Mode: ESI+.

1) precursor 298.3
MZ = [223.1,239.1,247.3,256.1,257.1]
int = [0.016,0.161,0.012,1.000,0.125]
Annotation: Tentative composition C18H36NO2+. Eluted at 26.3 min.

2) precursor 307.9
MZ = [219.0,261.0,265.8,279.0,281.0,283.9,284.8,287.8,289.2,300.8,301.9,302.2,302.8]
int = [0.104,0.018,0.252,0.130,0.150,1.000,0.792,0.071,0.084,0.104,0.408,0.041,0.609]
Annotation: Likely inorganic or metal-containing ion. (p = 0.65). Eluted at 2.9 min.

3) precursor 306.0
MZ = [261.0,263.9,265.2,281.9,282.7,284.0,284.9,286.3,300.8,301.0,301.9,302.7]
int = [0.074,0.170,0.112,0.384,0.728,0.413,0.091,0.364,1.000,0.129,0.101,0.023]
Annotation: Likely inorganic or metal-containing ion. (p = 0.65). Eluted at 2.8 min.

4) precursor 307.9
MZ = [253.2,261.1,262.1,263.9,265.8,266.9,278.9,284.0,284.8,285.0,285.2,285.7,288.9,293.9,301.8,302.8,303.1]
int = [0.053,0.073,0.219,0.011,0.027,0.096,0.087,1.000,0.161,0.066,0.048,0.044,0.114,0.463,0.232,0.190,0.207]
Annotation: Likely inorganic or metal-containing ion. (p = 0.65). Eluted at 3.0 min.

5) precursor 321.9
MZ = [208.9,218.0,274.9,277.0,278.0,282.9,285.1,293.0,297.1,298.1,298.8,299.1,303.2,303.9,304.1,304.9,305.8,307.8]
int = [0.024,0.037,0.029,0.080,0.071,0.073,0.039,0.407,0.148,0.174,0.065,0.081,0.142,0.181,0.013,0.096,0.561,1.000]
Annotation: Likely inorganic or metal-containing ion. (p = 0.65). Eluted at 2.9 min.

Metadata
Organism: Salinispora
Acquired on: amaZon X
Preparation in this study: Crude extracts of Salinispora cultures analysed by LC-MS/MS in positive mode on an amaZon X ion-trap instrument.
Material: crude extract of culture
Method: positive mode, amaZon X ion trap
Dataset: Salinispora species from Brazil
